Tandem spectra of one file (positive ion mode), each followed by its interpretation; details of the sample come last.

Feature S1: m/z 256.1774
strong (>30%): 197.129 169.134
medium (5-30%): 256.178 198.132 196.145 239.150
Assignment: No confident match or formula. RT = 1.0 min

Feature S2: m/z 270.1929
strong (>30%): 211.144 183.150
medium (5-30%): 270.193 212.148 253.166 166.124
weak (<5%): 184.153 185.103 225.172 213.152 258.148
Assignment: Tentatively cyclo(L-Leu-Arg), CC(C)CC1NC(=O)C(CCCNC(=N)N)NC1=O or a related isomer (C12H23N5O2, [M+H]+). Class: Carboxylic acids and derivatives. (p = 0.51). RT = 1.8 min.
Peak assignments: 183.150 C10H19N2O+ (C2H5N3O lost); 185.103 C7H13N4O2+ (C5H11N lost); 211.144 C11H19N2O2+ (CH5N3 lost); 253.166 C12H21N4O2+ (NH3 lost); 270.193 C12H24N5O2+ (precursor)
Possible structures for C12H23N5O2 [M+H]+ (probability): cyclo(L-Leu-Arg), CC(C)CC1NC(=O)C(CCCNC(=N)N)NC1=O (0.36); CCC(C)C1NC(=O)C(CCCNC(=N)N)NC1=O (in silico) (0.08); none of these (0.56)

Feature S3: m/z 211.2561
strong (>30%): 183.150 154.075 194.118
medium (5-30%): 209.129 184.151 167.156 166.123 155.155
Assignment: No confident match or formula. RT = 3.8 min

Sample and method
Source: Sorangium cellulosum
Mass spectrometer: maXis 4G
Study design: Method development for SPL-MS2, a data acquisition approach for LC-MS2 of myxobacterial extracts, compared with standard auto-MS2. Two Sorangium cellulosum strains were grown in several media, and extracts pooled from three biological replicates were measured in technical triplicate, together with medium blanks.
Strain: So ceGT47
Method: auto-MS2
Extract: culture extract
Medium: H medium
Title: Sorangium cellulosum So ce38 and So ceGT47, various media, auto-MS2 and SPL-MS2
Tags: myxobacteria, Sorangium cellulosum, SPL-MS2
